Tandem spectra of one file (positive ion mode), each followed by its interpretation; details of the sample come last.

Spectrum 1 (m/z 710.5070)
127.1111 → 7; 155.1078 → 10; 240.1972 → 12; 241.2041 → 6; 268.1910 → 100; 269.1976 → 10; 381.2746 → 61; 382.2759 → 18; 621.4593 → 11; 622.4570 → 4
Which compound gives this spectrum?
Ion formula probably C37H68N5O8+. (p = 0.65). Observed at 226 s.
Peak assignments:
- 622.4570 = C33H60N5O6+
- 621.4593 = C34H61N4O6+
- 381.2746 = C21H37N2O4+
- 269.1976 = C13H25N4O2+
- 268.1910 = C15H26NO3+
- 240.1972 = C14H26NO2+
- 127.1111 = C8H15O+

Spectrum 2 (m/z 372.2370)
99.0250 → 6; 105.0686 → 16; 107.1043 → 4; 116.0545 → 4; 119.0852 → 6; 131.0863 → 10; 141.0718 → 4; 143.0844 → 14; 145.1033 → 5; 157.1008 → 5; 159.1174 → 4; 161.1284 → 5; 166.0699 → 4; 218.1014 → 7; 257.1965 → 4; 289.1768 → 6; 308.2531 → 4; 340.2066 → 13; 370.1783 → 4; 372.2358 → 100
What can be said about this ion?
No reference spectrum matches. Formula: undetermined. Low-mass fragments fit 159.1174 C12H15+, 157.1008 C12H13+, 131.0863 C10H11+, 119.0852 C9H11+. Observed at 209 s.

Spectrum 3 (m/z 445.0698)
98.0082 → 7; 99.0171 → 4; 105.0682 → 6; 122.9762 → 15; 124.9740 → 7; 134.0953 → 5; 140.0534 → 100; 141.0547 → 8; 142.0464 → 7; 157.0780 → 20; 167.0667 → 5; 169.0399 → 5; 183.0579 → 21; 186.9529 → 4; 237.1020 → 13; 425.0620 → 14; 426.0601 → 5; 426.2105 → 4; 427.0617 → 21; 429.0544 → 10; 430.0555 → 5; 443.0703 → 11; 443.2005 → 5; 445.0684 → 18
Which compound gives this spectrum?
Ion formula probably C17H26Cl3N2O3S+. What was isolated is the M+2 isotope of that ion. (p = 0.68). Observed at 204 s.

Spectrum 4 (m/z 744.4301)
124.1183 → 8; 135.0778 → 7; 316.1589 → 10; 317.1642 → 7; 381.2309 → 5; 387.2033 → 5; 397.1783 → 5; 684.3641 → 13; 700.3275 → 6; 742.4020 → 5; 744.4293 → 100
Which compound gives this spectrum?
Likely formula C40H59N5O7 ([M+Na]+, ion C40H59N5NaO7+). Another ion of the same compound would help confirm this. (p = 0.71). Observed at 228 s.
Peak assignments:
- 744.4293 = C40H59N5NaO7+ precursor
- 684.3641 = C38H51N3NaO7+
- 316.1589 = C10H23N5NaO5+
- 135.0778 = C7H12NaO+

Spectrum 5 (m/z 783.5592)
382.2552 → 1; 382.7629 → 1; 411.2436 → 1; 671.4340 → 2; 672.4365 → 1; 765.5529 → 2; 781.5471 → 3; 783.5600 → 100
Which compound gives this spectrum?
Ion formula probably C42H80NaO11+. Another ion of the same compound would help confirm this. Observed at 202 s.

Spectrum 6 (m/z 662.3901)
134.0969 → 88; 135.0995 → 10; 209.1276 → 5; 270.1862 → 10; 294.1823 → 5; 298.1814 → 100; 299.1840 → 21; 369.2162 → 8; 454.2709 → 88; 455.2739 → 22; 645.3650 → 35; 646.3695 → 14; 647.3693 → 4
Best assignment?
Tentatively Dragomabin, C#CCCCCC(C)C(=O)N(C)C(Cc1ccccc1)C(=O)NC(C)C(=O)N(C)C(C)C(=O)N(C)C(Cc1ccc(OC)cc1)C(N)=O or a related isomer (C37H51N5O6, [M+H]+). (p = 0.58). Observed at 221 s.
Peak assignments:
- 645.3650 = C37H49N4O6+
- 369.2162 = C22H29N2O3+
- 298.1814 = C19H24NO2+
- 270.1862 = C18H24NO+
- 209.1276 = C11H17N2O2+
- 134.0969 = C9H12N+
Ranked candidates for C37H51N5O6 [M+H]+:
- Dragomabin, C#CCCCCC(C)C(=O)N(C)C(Cc1ccccc1)C(=O)NC(C)C(=O)N(C)C(C)C(=O)N(C)C(Cc1ccc(OC)cc1)C(N)=O 0.58
- none of these 0.42

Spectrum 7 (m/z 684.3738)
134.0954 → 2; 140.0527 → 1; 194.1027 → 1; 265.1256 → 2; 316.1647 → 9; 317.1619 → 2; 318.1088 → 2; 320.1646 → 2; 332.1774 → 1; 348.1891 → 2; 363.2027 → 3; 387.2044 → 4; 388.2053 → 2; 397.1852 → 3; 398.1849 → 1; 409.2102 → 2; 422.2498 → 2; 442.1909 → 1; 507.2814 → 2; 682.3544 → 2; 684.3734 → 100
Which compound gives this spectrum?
Likely Dragomabin, C#CCCCCC(C)C(=O)N(C)C(Cc1ccccc1)C(=O)NC(C)C(=O)N(C)C(C)C(=O)N(C)C(Cc1ccc(OC)cc1)C(N)=O or a close isomer (C37H51N5O6, [M+Na]+). (p = 0.71). Observed at 219 s.
Peak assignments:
- 684.3734 = C37H51N5NaO6+ precursor
- 507.2814 = C28H40N2NaO5+
- 442.1909 = C27H26N2O4+•
- 320.1646 = C21H22NO2+
- 265.1256 = C10H18N4NaO3+
- 134.0954 = C9H12N+
Ranked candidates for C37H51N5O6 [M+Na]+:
- Dragomabin, C#CCCCCC(C)C(=O)N(C)C(Cc1ccccc1)C(=O)NC(C)C(=O)N(C)C(C)C(=O)N(C)C(Cc1ccc(OC)cc1)C(N)=O 0.71
- none of these 0.29

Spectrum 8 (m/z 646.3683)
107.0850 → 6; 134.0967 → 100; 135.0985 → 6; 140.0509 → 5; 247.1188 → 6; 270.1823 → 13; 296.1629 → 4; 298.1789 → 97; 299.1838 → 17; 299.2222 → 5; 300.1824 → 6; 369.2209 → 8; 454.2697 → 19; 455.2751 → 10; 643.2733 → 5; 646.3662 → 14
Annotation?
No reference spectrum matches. Formula: undetermined. Low-mass fragments fit 134.0967 C9H12N+, 107.0850 C8H11+. Observed at 219 s.

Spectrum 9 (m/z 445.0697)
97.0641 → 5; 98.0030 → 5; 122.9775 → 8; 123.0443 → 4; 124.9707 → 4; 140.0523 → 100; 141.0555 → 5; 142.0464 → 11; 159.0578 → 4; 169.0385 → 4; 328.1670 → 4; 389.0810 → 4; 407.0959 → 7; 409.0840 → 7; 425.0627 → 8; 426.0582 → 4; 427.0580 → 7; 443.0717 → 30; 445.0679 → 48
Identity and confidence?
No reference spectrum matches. Candidate ion formulas, none certain: C17H15F2N2O10+ (score 0.36, explains 66%). Observed at 199 s.

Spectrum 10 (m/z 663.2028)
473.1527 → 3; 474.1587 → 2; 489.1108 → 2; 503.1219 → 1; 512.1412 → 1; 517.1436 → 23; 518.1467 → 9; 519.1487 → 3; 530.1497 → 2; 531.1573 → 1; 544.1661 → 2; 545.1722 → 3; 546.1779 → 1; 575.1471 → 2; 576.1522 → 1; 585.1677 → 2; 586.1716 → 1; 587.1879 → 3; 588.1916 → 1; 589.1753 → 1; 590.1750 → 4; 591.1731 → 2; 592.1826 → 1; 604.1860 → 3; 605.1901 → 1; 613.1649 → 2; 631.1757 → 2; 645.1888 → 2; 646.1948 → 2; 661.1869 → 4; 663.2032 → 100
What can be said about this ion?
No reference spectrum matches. Candidate ion formulas, none certain: C30H35N2O15+ (score 0.32, explains 96%). Mass differences fit C6H10O4 to 517.1436. Observed at 188 s.

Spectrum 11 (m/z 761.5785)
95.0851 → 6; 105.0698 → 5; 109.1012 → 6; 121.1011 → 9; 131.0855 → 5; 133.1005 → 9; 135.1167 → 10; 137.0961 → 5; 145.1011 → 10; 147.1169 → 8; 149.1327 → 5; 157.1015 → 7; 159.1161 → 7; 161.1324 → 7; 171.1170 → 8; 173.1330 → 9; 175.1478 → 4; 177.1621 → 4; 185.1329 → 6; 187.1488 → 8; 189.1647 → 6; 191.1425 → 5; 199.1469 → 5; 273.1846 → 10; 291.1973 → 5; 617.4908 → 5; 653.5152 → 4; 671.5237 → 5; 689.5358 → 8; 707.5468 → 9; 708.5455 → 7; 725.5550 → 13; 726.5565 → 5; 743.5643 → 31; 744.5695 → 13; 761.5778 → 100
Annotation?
Likely formula C42H80O11 ([M+H]+, ion C42H81O11+). (p = 0.78). Observed at 202 s.
Peak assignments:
- 761.5778 = C42H81O11+ precursor
- 743.5643 = C42H79O10+
- 725.5550 = C42H77O9+
- 707.5468 = C42H75O8+
- 689.5358 = C42H73O7+
- 671.5237 = C42H71O6+
- 653.5152 = C35H73O10+
- 291.1973 = C18H27O3+
- 273.1846 = C18H25O2+
- 199.1469 = C15H19+
- 191.1425 = C13H19O+
- 189.1647 = C14H21+
- 187.1488 = C14H19+
- 185.1329 = C14H17+
- 175.1478 = C13H19+
- 173.1330 = C13H17+
- 171.1170 = C13H15+
- 161.1324 = C12H17+
- 159.1161 = C12H15+
- 157.1015 = C12H13+
- 149.1327 = C11H17+
- 147.1169 = C11H15+
- 145.1011 = C11H13+
- 137.0961 = C9H13O+
- 135.1167 = C10H15+
- 133.1005 = C10H13+
- 131.0855 = C10H11+
- 121.1011 = C9H13+
- 109.1012 = C8H13+
- 105.0698 = C8H9+
- 95.0851 = C7H11+
Ranked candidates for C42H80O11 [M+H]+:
- Caylobolide B, CCCCC(C)C1CC(O)CCCC(O)CC(O)CC(O)CCCC(O)CCCC(O)CCCC(O)CCCC(O)CC(O)CCCC(C)=CC(=O)O1 0.12
- none of these 0.88

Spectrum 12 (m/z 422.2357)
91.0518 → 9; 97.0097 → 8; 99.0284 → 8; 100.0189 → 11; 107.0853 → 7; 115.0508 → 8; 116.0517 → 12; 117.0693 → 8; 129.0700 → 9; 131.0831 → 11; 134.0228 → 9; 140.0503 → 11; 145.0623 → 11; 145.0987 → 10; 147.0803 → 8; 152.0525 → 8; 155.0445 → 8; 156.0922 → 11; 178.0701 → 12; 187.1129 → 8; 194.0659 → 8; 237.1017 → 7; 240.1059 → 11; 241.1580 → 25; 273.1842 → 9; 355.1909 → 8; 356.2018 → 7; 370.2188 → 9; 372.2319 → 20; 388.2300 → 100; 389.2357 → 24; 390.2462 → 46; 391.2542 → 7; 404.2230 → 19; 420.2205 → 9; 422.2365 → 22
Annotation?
Ion formula probably C23H36NO4S+. Observed at 202 s.

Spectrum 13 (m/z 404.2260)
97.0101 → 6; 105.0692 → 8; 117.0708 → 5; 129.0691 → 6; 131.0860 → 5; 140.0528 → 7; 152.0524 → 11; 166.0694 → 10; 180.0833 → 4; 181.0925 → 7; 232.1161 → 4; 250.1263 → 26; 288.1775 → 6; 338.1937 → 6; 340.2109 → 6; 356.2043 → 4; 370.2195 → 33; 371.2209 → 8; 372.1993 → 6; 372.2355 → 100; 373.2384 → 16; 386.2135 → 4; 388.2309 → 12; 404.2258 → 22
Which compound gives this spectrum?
Ion formula probably C23H34NO3S+. Another ion of the same compound would help confirm this. Observed at 206 s.

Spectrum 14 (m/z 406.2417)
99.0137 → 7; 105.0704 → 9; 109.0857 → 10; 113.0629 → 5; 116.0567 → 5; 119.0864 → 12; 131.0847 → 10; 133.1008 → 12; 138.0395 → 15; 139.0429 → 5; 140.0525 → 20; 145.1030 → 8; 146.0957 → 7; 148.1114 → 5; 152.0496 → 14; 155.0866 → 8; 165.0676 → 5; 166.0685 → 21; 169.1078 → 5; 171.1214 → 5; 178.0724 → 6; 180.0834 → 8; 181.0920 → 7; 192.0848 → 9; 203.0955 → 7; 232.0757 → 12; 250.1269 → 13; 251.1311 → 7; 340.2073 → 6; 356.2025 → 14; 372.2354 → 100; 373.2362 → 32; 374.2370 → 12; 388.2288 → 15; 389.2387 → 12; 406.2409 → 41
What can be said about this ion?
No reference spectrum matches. Formula: undetermined. Mass differences fit H2O to 388.2288. Low-mass fragments fit 169.1078 C7H13N4O+, 148.1114 C10H14N+, 146.0957 C10H12N+, 133.1008 C10H13+, 119.0864 C9H11+, 105.0704 C8H9+. Observed at 225 s.

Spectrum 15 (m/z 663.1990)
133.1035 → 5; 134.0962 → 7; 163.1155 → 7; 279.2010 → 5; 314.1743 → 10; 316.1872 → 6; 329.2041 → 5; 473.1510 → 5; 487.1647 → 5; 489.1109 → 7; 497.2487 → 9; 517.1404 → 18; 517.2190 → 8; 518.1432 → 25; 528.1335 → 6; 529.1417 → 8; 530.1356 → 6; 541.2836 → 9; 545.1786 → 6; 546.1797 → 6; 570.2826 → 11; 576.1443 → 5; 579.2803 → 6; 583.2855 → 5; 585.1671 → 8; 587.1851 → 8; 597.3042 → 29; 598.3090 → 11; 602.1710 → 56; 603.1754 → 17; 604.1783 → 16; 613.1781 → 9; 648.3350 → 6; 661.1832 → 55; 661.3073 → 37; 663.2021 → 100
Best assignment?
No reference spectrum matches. Formula: undetermined. Mass differences fit C6H10O4 to 517.1404. Low-mass fragments fit 134.0962 C9H12N+. Observed at 192 s.

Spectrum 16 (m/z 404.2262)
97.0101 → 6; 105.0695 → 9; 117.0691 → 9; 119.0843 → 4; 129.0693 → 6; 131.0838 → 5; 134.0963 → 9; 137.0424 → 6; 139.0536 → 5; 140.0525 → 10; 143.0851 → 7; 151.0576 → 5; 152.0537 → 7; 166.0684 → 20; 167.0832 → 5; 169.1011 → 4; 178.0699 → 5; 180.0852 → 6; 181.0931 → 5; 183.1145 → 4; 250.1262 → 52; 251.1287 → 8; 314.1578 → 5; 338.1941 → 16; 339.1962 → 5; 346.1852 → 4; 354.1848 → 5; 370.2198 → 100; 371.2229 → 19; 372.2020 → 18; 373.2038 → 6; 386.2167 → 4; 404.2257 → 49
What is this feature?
Ion formula probably C23H34NO3S+. Another ion of the same compound would help confirm this. Observed at 204 s.

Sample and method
Species: Cyanobacteria
Mass spectrometer: maXis
Study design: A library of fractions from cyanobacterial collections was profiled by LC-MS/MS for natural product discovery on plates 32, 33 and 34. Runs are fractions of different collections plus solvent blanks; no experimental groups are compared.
Project: Cyanobacteria Plate 32 33 34
